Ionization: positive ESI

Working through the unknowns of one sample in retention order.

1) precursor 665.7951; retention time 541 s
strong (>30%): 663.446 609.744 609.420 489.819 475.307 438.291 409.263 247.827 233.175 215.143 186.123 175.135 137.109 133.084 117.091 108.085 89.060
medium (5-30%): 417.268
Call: Small ions: 117.091 C6H13O2+, 89.060 C4H9O2+.

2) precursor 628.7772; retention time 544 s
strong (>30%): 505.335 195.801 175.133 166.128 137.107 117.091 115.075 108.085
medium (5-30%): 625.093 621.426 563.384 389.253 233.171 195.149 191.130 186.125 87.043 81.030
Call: Small ions: 137.107 C8H13N2+, 117.091 C6H13O2+, 87.043 C4H7O2+.

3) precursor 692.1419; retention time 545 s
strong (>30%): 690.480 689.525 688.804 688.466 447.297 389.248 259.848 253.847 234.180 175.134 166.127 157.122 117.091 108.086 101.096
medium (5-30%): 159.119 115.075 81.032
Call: Small ions: 157.122 C9H17O2+, 117.091 C6H13O2+, 115.075 C6H11O2+, 101.096 C6H13O+.

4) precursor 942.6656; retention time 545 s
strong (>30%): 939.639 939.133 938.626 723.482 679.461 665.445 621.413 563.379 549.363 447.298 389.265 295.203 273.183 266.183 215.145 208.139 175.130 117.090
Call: No annotation.

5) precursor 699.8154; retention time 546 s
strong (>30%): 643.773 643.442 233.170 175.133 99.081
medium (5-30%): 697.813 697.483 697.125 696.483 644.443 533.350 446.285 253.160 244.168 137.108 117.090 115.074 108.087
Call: Small ions: 137.108 C8H13N2+.

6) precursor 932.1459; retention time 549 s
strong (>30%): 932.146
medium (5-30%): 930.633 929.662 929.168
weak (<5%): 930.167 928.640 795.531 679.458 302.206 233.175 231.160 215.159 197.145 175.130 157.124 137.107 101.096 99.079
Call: Small ions: 137.107 C8H13N2+, 101.096 C6H13O+.

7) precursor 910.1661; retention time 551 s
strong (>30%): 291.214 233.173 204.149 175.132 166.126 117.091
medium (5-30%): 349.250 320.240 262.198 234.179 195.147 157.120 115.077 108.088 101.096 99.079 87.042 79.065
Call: Small ions: 117.091 C6H13O2+, 101.096 C6H13O+.

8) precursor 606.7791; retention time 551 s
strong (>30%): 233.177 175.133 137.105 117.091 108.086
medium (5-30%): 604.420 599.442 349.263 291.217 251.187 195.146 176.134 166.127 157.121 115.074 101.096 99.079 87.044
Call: Small ions: 101.096 C6H13O+, 87.044 C4H7O2+.

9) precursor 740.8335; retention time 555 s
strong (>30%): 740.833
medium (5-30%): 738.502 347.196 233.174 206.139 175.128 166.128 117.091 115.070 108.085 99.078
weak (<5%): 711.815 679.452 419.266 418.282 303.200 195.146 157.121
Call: Small ions: 117.091 C6H13O2+.

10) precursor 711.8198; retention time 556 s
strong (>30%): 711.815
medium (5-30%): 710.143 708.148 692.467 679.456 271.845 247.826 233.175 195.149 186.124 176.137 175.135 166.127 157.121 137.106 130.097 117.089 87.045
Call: Small ions: 130.097 C5H12N3O+.

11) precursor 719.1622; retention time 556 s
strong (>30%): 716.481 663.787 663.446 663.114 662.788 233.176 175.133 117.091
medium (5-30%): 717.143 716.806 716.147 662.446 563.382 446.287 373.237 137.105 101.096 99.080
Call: Best ion formula, uncertain: C36H31O16+. A better scan would help confirm this. Some main peaks are unassigned, so the spectrum may be mixed.

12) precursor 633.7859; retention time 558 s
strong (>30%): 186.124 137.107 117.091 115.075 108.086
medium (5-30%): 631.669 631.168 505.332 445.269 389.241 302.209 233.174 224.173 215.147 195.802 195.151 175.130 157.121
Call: Small ions: 137.107 C8H13N2+, 117.091 C6H13O2+.

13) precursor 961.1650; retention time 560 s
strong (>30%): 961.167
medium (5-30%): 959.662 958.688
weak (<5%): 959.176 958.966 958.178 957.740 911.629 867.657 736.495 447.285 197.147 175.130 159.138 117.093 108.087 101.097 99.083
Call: Small ions: 159.138 C9H19O2+.

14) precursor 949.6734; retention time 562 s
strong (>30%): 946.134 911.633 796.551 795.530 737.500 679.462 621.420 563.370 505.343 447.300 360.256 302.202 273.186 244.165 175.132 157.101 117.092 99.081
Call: Small ions: 157.101 C12H13+.

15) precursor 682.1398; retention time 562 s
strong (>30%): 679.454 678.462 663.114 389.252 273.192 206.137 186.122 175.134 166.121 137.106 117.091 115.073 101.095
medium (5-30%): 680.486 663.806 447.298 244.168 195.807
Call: Small ions: 117.091 C6H13O2+.

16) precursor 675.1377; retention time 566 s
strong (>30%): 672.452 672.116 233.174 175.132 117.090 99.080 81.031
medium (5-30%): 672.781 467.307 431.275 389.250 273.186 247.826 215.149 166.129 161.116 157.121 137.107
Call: Small ions: 137.107 C8H13N2+, 99.080 C6H11O+.

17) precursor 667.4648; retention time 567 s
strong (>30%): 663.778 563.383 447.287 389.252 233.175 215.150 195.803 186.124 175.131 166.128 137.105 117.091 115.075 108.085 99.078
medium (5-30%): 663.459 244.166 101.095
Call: Small ions: 117.091 C6H13O2+, 115.075 C6H11O2+.

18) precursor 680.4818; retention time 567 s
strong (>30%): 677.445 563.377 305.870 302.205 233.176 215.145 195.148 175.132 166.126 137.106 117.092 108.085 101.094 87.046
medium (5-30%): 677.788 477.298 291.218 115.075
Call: Small ions: 137.106 C8H13N2+, 115.075 C6H11O2+.

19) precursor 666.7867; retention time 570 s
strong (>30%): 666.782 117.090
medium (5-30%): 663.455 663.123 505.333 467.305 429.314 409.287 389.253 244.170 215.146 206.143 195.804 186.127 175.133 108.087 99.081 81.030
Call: Small ions: 99.081 C6H11O+.

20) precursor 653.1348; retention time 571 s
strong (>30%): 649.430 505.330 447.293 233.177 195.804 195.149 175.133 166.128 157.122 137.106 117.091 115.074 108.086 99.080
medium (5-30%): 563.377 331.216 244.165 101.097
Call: Small ions: 157.122 C9H17O2+, 117.091 C6H13O2+, 99.080 C6H11O+.

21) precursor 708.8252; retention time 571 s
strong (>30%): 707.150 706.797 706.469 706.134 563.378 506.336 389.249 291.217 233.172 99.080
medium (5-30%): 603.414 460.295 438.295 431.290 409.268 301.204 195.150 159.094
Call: Small ions: 99.080 C6H11O+.

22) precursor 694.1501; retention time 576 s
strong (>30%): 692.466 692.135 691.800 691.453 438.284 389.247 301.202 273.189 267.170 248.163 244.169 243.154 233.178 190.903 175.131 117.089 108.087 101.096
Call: Small ions: 101.096 C6H13O+.

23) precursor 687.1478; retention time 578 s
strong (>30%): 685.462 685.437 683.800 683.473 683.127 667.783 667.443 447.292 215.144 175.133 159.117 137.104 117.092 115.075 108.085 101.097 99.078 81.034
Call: Small ions: 159.117 C12H15+, 81.034 C5H5O+.

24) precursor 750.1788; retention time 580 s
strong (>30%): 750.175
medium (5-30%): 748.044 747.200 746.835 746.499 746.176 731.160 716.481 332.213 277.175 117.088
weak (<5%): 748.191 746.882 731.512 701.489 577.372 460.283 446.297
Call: No annotation.

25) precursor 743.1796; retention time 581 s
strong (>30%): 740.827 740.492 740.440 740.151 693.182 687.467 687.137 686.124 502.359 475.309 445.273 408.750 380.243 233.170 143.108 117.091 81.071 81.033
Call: Small ions: 117.091 C6H13O2+, 81.033 C5H5O+.

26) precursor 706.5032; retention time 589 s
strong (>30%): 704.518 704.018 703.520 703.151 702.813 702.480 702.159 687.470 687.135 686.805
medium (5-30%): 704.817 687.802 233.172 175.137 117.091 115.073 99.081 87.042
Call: Small ions: 117.091 C6H13O2+, 99.081 C6H11O+.

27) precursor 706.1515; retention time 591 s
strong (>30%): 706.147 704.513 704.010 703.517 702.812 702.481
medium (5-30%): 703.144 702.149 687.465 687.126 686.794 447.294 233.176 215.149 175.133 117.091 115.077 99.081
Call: Small ions: 117.091 C6H13O2+.
